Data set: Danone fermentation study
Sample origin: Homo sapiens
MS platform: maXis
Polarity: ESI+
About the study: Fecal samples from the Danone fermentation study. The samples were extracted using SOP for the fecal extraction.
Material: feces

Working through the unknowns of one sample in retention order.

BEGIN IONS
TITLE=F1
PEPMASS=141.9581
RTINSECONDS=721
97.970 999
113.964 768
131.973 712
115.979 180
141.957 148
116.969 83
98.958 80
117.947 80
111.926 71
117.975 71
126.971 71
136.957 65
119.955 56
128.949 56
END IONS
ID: Reads as inorganic or metal-containing ion.

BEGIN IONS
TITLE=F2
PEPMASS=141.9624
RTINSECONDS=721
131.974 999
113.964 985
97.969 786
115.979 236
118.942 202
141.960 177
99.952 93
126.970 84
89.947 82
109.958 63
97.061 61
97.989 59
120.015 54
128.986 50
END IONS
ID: Reads as inorganic or metal-containing ion.

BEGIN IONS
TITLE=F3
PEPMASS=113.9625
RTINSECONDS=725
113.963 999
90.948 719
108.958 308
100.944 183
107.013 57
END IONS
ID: Reads as inorganic or metal-containing ion. This scan alone may not settle the call.

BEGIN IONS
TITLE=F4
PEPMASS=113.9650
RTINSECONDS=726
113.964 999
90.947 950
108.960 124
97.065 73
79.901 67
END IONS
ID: Reads as inorganic or metal-containing ion.

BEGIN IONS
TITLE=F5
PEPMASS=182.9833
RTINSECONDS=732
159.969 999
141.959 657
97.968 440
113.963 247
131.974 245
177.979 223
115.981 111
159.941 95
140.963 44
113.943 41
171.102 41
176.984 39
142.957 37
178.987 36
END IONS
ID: Reads as inorganic or metal-containing ion.

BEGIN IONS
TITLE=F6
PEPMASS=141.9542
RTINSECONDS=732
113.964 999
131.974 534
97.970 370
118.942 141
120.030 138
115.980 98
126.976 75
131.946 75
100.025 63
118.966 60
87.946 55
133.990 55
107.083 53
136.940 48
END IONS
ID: Reads as inorganic or metal-containing ion.

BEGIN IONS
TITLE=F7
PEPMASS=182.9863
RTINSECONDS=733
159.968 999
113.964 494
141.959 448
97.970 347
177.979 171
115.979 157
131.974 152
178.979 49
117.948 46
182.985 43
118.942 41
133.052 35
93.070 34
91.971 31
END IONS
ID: Reads as inorganic or metal-containing ion.

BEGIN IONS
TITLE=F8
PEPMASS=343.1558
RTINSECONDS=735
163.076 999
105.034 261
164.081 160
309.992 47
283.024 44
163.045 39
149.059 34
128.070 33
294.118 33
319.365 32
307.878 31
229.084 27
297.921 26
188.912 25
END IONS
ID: Ion formula C20H23O5+; adduct and structure open. This scan alone may not settle the call.

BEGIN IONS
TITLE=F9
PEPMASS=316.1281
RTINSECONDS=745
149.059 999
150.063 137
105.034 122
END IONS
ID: Tentative formulas, best first: C16H18N3O4+ (score 0.16, explains 74%). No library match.

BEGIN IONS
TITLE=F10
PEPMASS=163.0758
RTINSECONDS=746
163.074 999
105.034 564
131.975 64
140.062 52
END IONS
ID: Ion C10H11O2+, likely [M+H]+ of C10H10O2; structure open.
Candidates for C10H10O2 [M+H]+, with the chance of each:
  0.32 Allyl benzoate, C=CCOC(=O)c1ccccc1
  0.07 Benzoylacetone, CC(=O)CC(=O)c1ccccc1
  0.61 other
Peak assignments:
  105.034 C7H5O+ (loss of C3H6O)
  163.074 C10H11O2+ precursor

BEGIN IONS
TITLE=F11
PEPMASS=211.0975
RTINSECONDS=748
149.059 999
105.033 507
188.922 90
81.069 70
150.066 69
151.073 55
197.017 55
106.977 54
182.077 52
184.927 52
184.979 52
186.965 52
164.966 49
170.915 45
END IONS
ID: Likely 2-(2-Hydroxyethoxy)ethyl benzoate, O=C(OCCOCCO)c1ccccc1 (C11H14O4, [M+H]+). This scan alone may not settle the call.
Candidates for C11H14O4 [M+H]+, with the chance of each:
  0.76 2-(2-Hydroxyethoxy)ethyl benzoate, O=C(OCCOCCO)c1ccccc1
  0.24 other
Peak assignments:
  81.069 C6H9+
  105.033 C7H5O+ benzoyl
  149.059 C9H9O2+ (loss of C2H6O2)

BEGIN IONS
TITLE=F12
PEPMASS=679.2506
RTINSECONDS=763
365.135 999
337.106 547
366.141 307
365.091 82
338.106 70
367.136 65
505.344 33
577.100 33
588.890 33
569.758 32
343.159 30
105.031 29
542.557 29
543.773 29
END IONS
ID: Tentative formulas, best first: C38H40NaO10+ (score 0.20, explains 65%). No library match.

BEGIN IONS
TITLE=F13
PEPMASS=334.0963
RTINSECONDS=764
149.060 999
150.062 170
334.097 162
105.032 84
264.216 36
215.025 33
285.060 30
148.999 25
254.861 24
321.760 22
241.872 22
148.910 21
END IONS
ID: No formula scored well. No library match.

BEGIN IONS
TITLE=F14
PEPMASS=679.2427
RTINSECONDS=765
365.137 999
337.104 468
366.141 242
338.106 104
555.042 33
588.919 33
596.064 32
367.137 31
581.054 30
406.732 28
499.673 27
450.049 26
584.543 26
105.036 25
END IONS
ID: Best ion formula, uncertain: C35H35N8O5S+. This scan alone may not settle the call.
Candidates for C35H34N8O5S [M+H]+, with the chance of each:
  0.19 [C-]#[N+]C(=Cc1cc2c(s1)-c1ccc(N(C)CCOC(=O)NCc3ccc(COc4nc(N)nc5nc[nH]c45)cc3)cc1C2(C)C)C(=O)OC
  0.10 COC(=O)C(C#N)=Cc1cc2c(s1)-c1ccc(N(C)CCOC(=O)NCc3ccc(COc4nc(N)nc5nc[nH]c45)cc3)cc1C2(C)C
  0.71 other

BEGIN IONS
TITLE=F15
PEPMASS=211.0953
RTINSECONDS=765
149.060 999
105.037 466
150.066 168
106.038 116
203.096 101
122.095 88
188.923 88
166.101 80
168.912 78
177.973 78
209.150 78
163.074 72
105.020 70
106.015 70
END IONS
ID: Likely 2-(2-Hydroxyethoxy)ethyl benzoate, O=C(OCCOCCO)c1ccccc1 (C11H14O4, [M+H]+). This scan alone may not settle the call.
Candidates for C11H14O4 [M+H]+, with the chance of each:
  0.77 2-(2-Hydroxyethoxy)ethyl benzoate, O=C(OCCOCCO)c1ccccc1
  0.23 other
Peak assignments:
  149.060 C9H9O2+ (loss of C2H6O2)
  150.066 C9H10O2+•
  163.074 C10H11O2+ (loss of CH4O2)

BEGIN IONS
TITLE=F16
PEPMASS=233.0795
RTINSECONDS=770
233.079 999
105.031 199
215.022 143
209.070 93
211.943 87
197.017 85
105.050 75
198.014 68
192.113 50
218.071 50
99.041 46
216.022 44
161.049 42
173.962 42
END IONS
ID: Best ion formula, uncertain: C11H14NaO4+. This scan alone may not settle the call.

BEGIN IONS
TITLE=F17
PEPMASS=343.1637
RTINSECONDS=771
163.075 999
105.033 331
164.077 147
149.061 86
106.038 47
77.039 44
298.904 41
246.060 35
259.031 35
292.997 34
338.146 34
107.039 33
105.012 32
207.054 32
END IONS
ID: Ion C19H23N2O4+, likely [M+H]+ of C19H22N2O4; structure open. This scan alone may not settle the call.
Peak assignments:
  77.039 C6H5+
  105.033 C7H5O+
  163.075 C10H11O2+

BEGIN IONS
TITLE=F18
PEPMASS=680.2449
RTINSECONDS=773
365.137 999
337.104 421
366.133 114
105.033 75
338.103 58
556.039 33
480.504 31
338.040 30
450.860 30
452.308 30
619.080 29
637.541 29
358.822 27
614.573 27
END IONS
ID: Best ion formula, uncertain: C35H35N8O5S+. What was isolated is the M+1 isotope of that ion.

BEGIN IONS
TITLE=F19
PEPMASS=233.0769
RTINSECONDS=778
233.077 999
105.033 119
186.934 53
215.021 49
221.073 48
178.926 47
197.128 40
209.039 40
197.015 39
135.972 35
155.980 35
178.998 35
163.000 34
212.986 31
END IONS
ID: Best ion formula, uncertain: C11H14NaO4+. This scan alone may not settle the call.
